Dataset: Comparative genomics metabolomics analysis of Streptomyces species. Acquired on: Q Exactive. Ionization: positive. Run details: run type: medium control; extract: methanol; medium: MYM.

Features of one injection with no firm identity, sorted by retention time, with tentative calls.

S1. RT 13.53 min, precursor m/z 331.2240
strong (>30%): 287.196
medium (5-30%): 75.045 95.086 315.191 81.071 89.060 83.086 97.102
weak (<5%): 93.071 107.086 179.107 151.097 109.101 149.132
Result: Small ions: 97.102 C7H13+, 95.086 C7H11+, 89.060 C4H9O2+, 83.086 C6H11+, 81.071 C6H9+, 75.045 C3H7O2+.

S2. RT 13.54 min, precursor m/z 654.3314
strong (>30%): 637.305 [C33H51O8P2+ (loss of NH3)] 581.243 [C29H43O8P2+ (loss of C4H11N)] 337.023 [C11H15O8P2+] 525.180 [C25H35O8P2+ (loss of C8H19N)] 147.117 [C11H15+]
medium (5-30%): 83.050 [C5H7O+] 393.086 [C15H23O8P2+] 469.117 [C21H27O8P2+ (loss of C12H27N)] 239.047 [C11H12O4P+] 141.070 [C11H9+] 159.080 [C11H11O+] 91.055 [C7H7+] 175.016 [C6H8O4P+]
weak (<5%): 227.047 [C10H12O4P+]
Result: [M+NH4]+ of C33H50O8P2; best candidate, uncertain: CC(C)(C)c1ccc(OP2(=O)OCC3(CO2)COP(=O)(Oc2ccc(C(C)(C)C)cc2C(C)(C)C)OC3)c(C(C)(C)C)c1. Likely class: Organic phosphoric acids and derivatives. (p = 0.65).
Possible structures for C33H50O8P2 [M+NH4]+ (probability): CC(C)(C)c1ccc(OP2(=O)OCC3(CO2)COP(=O)(Oc2ccc(C(C)(C)C)cc2C(C)(C)C)OC3)c(C(C)(C)C)c1 (65%); not listed (35%)

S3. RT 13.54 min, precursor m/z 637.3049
strong (>30%): 581.243 [C29H43O8P2+ (loss of C4H8)] 337.023 [C11H15O8P2+] 83.050 [C5H7O+] 147.117 [C11H15+] 525.180 [C25H35O8P2+ (loss of C8H16)] 637.305 [C33H51O8P2+ (precursor)]
medium (5-30%): 393.086 [C15H23O8P2+] 469.117 [C21H27O8P2+ (loss of C12H24)] 239.047 [C11H12O4P+] 141.070 [C11H9+] 175.015 [C6H8O4P+] 159.080 [C11H11O+] 91.055 [C7H7+] 227.047 [C10H12O4P+]
Result: Best ion formula, uncertain: C33H51O8P2+. (p = 0.66).
Possible structures for C33H50O8P2 [M+H]+ (probability): CC(C)(C)c1ccc(OP2(=O)OCC3(CO2)COP(=O)(Oc2ccc(C(C)(C)C)cc2C(C)(C)C)OC3)c(C(C)(C)C)c1 (49%); not listed (51%)

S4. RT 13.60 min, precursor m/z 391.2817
strong (>30%): 391.282 [C22H40NaO4+ (precursor)]
medium (5-30%): 149.023 81.071 [C6H9+] 95.086 [C7H11+] 333.201 323.196
weak (<5%): 121.102 [C9H13+] 287.197 109.102 [C8H13+] 107.086 [C8H11+] 83.086 [C6H11+] 123.117 [C9H15+] 110.061 71.086 [C5H11+]
Result: Best ion formula, uncertain: C22H40NaO4+. (p = 0.58)

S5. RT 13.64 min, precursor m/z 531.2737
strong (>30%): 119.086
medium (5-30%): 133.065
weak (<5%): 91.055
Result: Candidate ion formulas, none certain: C33H39O6+ (score 0.82, explains 100%); C25H43N2O8S+ (score 0.10, explains 100%). Under C33H39O6+: fragment formulas: 133.065 C9H9O+, 119.086 C9H11+.

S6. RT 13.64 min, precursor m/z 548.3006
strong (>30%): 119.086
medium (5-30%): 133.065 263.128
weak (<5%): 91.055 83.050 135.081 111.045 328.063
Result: Candidate ion formulas, none certain: C33H42NO6+ (score 0.80, explains 76%). Under C33H42NO6+: peaks explained: 263.128 C15H19O4+, 133.065 C9H9O+, 119.086 C9H11+.

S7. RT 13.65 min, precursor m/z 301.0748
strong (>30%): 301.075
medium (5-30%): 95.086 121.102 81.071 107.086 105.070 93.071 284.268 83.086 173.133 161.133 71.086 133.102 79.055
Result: Best ion formula, uncertain: C14H13N4O2S+. This scan alone may not settle the call.

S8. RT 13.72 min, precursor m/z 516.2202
strong (>30%): 516.221 [C25H35NNaO9+ (precursor)] 224.089 [C9H15NNaO4+]
medium (5-30%): 178.084 [C8H13NNaO2+] 187.074 [C10H12NaO2+] 187.110 [C11H16NaO+]
weak (<5%): 151.036 [C6H8NaO3+] 95.086 [C7H11+] 123.042 [C5H8NaO2+] 87.045 [C4H7O2+] 206.078 137.058 388.172 103.040 109.101
Result: Best ion formula, uncertain: C25H35NNaO9+. (p = 0.63)

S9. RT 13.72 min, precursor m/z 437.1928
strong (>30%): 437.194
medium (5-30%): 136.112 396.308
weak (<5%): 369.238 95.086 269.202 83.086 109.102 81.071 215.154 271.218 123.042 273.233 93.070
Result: Small ions: 136.112 C9H14N+, 109.102 C8H13+, 95.086 C7H11+, 93.070 C7H9+.

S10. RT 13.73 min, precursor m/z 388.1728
strong (>30%): 388.173 [C19H27NNaO6+ (precursor)] 310.090 326.173 [C18H25NNaO3+ (loss of CH2O3)] 248.089 [C11H15NNaO4+ (loss of C8H12O2)]
medium (5-30%): 370.163 [C19H25NNaO5+ (loss of H2O)] 342.168 [C18H25NNaO4+ (loss of CH2O2)] 292.079 [C12H15NNaO6+ (loss of C7H12)] 256.095 [C13H15NNaO3+ (loss of C6H12O3)] 264.084 75.045 [C3H7O2+] 352.153 95.086 [C7H11+] 110.060 [C6H8NO+]
weak (<5%): 81.071 [C6H9+]
Result: C19H27NNaO6+; most likely C19H27NO6 as [M+Na]+. No structure assigned. (p = 0.95).
Possible structures for C19H27NO6 [M+Na]+ (probability): Harzianic acid, CCCC=CC=CC(O)=C1C(=O)C(CC(O)(C(=O)O)C(C)C)N(C)C1=O (44%); CCCC=CC=CC(O)=C1C(=O)NC(CC(O)(C(=O)O)C(C)CC)C1=O (in silico) (3%); not listed (53%)

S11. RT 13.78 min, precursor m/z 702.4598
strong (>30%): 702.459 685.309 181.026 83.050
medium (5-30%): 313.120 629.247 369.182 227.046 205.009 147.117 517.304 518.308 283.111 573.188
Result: Small ions: 147.117 C11H15+, 83.050 C5H7O+.

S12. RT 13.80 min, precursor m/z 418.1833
strong (>30%): 270.110 [C14H17NNaO3+ (loss of C6H12O4)] 194.043 [C7H9NNaO4+]
medium (5-30%): 418.183 [C20H29NNaO7+ (precursor)] 192.027 [C7H7NNaO4+] 377.320 350.214
weak (<5%): 368.146 139.037 176.032 148.037 187.073
Result: C20H29NNaO7+; most likely C20H29NO7 as [M+Na]+. No structure assigned. (p = 0.84)

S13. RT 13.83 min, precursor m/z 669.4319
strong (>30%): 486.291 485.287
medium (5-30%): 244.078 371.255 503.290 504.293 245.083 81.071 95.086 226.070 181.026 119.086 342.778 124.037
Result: Small ions: 95.086 C7H11+, 81.071 C6H9+.

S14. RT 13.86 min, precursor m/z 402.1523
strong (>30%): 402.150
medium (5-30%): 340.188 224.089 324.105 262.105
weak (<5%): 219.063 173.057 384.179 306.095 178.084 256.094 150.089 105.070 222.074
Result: Neutral losses: C6H6 to 324.105, C6H10O4 to 256.094. Small ions: 105.070 C8H9+.

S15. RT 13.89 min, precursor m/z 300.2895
strong (>30%): 300.289 [C18H38NO2+ (precursor)] 283.263 [C18H35O2+ (loss of NH3)] 71.086 [C5H11+]
medium (5-30%): 95.086 [C7H11+] 282.279 [C18H36NO+ (loss of H2O)] 85.102 [C6H13+] 81.070 [C6H9+] 109.101 [C8H13+ (loss of C10H25NO2)] 83.086 [C6H11+] 76.076 [C3H10NO+] 97.102 [C7H13+]
weak (<5%): 239.237 [C16H31O+ (loss of C2H7NO)] 123.117 [C9H15+ (loss of C9H23NO2)]
Result: [M+H]+ of C18H37NO2; probably Palmitoylethanolamide, CCCCCCCCCCCCCCCC(=O)NCCO or a near isomer. (p = 0.75).
Possible structures for C18H37NO2 [M+H]+ (probability): Palmitoylethanolamide, CCCCCCCCCCCCCCCC(=O)NCCO (75%); 2-aminoethyl hexadecanoate, CCCCCCCCCCCCCCCC(=O)OCCN (4%); not listed (21%)

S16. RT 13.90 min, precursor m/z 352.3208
strong (>30%): 81.070 [C6H9+] 95.086 [C7H11+] 335.294 [C22H39O2+ (loss of NH3)] 109.101 [C8H13+]
medium (5-30%): 123.117 [C9H15+] 352.321 [C22H42NO2+ (precursor)] 83.086 [C6H11+] 137.133 [C10H17+] 97.102 [C7H13+] 93.070 [C7H9+] 121.101 [C9H13+] 317.284 [C22H37O+ (loss of H2O + NH3)] 71.086 [C5H11+] 79.055 [C6H7+]
Result: A weak lead: FA 22:3, C22H38O2, [M+NH4]+. (p = 0.55)

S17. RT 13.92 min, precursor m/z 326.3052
strong (>30%): 326.305 [C20H40NO2+ (precursor)] 309.279 [C20H37O2+ (loss of NH3)]
medium (5-30%): 83.086 [C6H11+] 95.086 [C7H11+] 81.070 [C6H9+] 308.295 [C20H38NO+ (loss of H2O)] 121.101 [C9H13+] 97.102 [C7H13+] 93.070 [C7H9+] 135.117 [C10H15+ (loss of C10H25NO2)] 109.102 [C8H13+] 79.055 [C6H7+] 107.086 [C8H11+]
weak (<5%): 111.117 [C8H15+]
Result: A weak lead: NAE 18:1, C20H39NO2, [M+H]+. (p = 0.52)

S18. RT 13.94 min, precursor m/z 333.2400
strong (>30%): 333.239 [C19H34NaO3+ (precursor)] 89.060
medium (5-30%): 287.196 151.097 71.086 [C5H11+] 133.086 85.102 [C6H13+]
weak (<5%): 292.091 81.071 [C6H9+] 109.101 [C8H13+] 95.086 [C7H11+] 315.192 107.071 [C4H11O3+] 107.086 [C8H11+]
Result: Best ion formula, uncertain: C19H34NaO3+. Another ion of the same compound would help confirm this. (p = 0.83)

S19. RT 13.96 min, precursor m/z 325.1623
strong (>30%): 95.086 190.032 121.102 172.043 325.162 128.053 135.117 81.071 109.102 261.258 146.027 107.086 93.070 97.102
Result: Small ions: 135.117 C10H15+, 121.102 C9H13+, 109.102 C8H13+, 107.086 C8H11+, 97.102 C7H13+, 95.086 C7H11+, 93.070 C7H9+, 81.071 C6H9+.

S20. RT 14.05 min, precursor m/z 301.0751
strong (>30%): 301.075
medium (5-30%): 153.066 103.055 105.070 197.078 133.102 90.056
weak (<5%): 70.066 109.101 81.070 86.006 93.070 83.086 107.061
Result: Candidate ion formulas, none certain: C14H13N4O2S+ (score 0.62, explains 82%); C8H14N4NaO7+ (score 0.13, explains 78%). If right, neutral C14H12N4O2S, [M+H]+. Under C14H13N4O2S+: fragment formulas: 153.066 C7H9N2O2+, 107.061 C6H7N2+, 105.070 C8H9+, 103.055 C8H7+, 93.070 C7H9+, 86.006 C3H4NS+, 81.070 C6H9+, 70.066 C4H8N+.

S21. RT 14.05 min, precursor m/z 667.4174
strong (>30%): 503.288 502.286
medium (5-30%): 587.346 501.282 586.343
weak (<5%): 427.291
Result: Best ion formula, uncertain: C38H60NaO8+. This scan alone may not settle the call. Much of the strong signal is not assigned to this ion.

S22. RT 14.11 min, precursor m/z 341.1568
strong (>30%): 341.157 [C15H26NaO7+ (precursor)] 123.042 [C5H8NaO2+]
medium (5-30%): 209.078 [C9H14NaO4+ (loss of C6H12O3)] 95.086 [C7H11+] 90.056 109.101 [C8H13+] 193.084 [C9H14NaO3+ (loss of C6H12O4)] 76.076 81.071 [C6H9+] 137.057 [C6H10NaO2+] 267.120 [C12H20NaO5+ (loss of C3H6O2)] 71.086 [C5H11+] 183.063 [C7H12NaO4+ (loss of C8H14O3)] 237.110 [C11H18NaO4+ (loss of C4H8O3)]
Result: Best ion formula, uncertain: C15H26NaO7+. Another ion of the same compound would help confirm this. (p = 0.73)

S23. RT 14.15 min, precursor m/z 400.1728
strong (>30%): 324.106 340.189 262.107 [C14H16NO4+ (loss of C6H11NaO2)] 238.106 [C10H17NNaO4+ (loss of C10H10O2)] 224.090 [C9H15NNaO4+ (loss of C11H12O2)]
medium (5-30%): 109.101 [C8H13+] 123.042 [C5H8NaO2+] 384.177 361.309 81.071 [C6H9+] 95.086 [C7H11+] 306.096 [C13H17NNaO6+ (loss of C7H10)] 178.083 [C8H13NNaO2+] 119.085 [C9H11+]
Result: Best ion formula, uncertain: C20H27NNaO6+. Another ion of the same compound would help confirm this. (p = 0.73)

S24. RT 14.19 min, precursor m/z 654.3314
strong (>30%): 637.306 [C33H51O8P2+ (loss of NH3)]
medium (5-30%): 147.117 [C11H15+] 337.024 [C11H15O8P2+] 83.050 [C5H7O+] 393.086 [C15H23O8P2+]
weak (<5%): 260.993 [C5H11O8P2+] 251.046 [C12H12O4P+] 525.182 581.240 91.055 105.070 133.101 119.086 307.111
Result: [M+NH4]+ of C33H50O8P2; best candidate, uncertain: CC(C)(C)c1ccc(OP2(=O)OCC3(CO2)COP(=O)(Oc2ccc(C(C)(C)C)cc2C(C)(C)C)OC3)c(C(C)(C)C)c1. (p = 0.61).
Possible structures for C33H50O8P2 [M+NH4]+ (probability): CC(C)(C)c1ccc(OP2(=O)OCC3(CO2)COP(=O)(Oc2ccc(C(C)(C)C)cc2C(C)(C)C)OC3)c(C(C)(C)C)c1 (61%); not listed (39%)

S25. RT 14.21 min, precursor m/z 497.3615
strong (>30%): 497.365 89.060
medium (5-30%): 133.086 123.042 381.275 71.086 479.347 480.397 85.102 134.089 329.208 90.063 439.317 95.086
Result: Small ions: 133.086 C6H13O3+, 89.060 C4H9O2+, 85.102 C6H13+, 71.086 C5H11+.

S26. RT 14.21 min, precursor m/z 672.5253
strong (>30%): 89.060 [C4H9O2+] 133.086 [C6H13O3+]
medium (5-30%): 71.086 [C5H11+] 177.112 [C8H17O4+] 85.102 [C6H13+] 87.045 [C4H7O2+] 117.091 [C6H13O2+] 73.065 [C4H9O+] 285.279 [C18H37O2+] 97.102 [C7H13+]
weak (<5%): 83.086 [C6H11+] 655.499 329.305 221.138
Result: [M+NH4]+ of C34H70O11; a weak lead is CCCCCCCCCCCCCCOCCOCCOCCOCCOCCOCCOCCOCCOCCOCCO or something close to it. Likely class: Organooxygen compounds. (p = 0.58).
Possible structures for C34H70O11 [M+NH4]+ (probability): CCCCCCCCCCCCCCOCCOCCOCCOCCOCCOCCOCCOCCOCCOCCO (58%); not listed (42%)

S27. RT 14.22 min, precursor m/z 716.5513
strong (>30%): 89.060 [C4H9O2+] 133.086 [C6H13O3+]
medium (5-30%): 71.086 [C5H11+] 85.102 [C6H13+] 177.112 [C8H17O4+] 87.045 [C4H7O2+] 117.091 [C6H13O2+] 73.065 [C4H9O+] 285.279 [C18H37O2+] 97.102 [C7H13+]
weak (<5%): 83.086 329.305 111.117 221.138
Result: [M+NH4]+ of C36H74O12; a weak lead is CCCCCCCCCCCCCCOCCOCCOCCOCCOCCOCCOCCOCCOCCOCCOCCO or something close to it. Likely class: Organooxygen compounds. (p = 0.69).
Possible structures for C36H74O12 [M+NH4]+ (probability): CCCCCCCCCCCCCCOCCOCCOCCOCCOCCOCCOCCOCCOCCOCCOCCO (69%); not listed (31%)

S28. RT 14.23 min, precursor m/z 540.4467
strong (>30%): 89.060 133.086
medium (5-30%): 71.086 [C5H11+] 85.102 [C6H13+] 177.112 523.420 [C28H59O8+ (loss of NH3)] 327.201 [C14H31O8+] 73.065 [C4H9O+] 285.279 [C18H37O2+] 97.102 [C7H13+]
weak (<5%): 117.091 [C6H13O2+] 83.086 [C6H11+] 87.045 329.305
Result: [M+NH4]+ of C28H58O8; a weak lead is CCCCCCCCCCCCCCOCCOCCOCCOCCOCCOCCOCCO or something close to it. Likely class: Organooxygen compounds. (p = 0.53).
Possible structures for C28H58O8 [M+NH4]+ (probability): CCCCCCCCCCCCCCOCCOCCOCCOCCOCCOCCOCCO (53%); not listed (47%)

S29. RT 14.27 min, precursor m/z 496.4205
strong (>30%): 89.060 133.086
medium (5-30%): 71.086 [C5H11+] 85.102 [C6H13+] 479.394 [C26H55O7+ (loss of NH3)] 177.112 283.175 [C12H27O7+] 285.279 73.065 [C4H9O+]
weak (<5%): 97.102 [C7H13+] 83.086 117.091 111.117 87.045
Result: [M+NH4]+ of C26H54O7; a weak lead is 3,6,9,12,15,18-Hexaoxadotriacontan-1-ol, CCCCCCCCCCCCCCOCCOCCOCCOCCOCCOCCO or something close to it. Likely class: Organooxygen compounds. (p = 0.57).
Possible structures for C26H54O7 [M+NH4]+ (probability): 3,6,9,12,15,18-Hexaoxadotriacontan-1-ol, CCCCCCCCCCCCCCOCCOCCOCCOCCOCCOCCO (57%); not listed (43%)
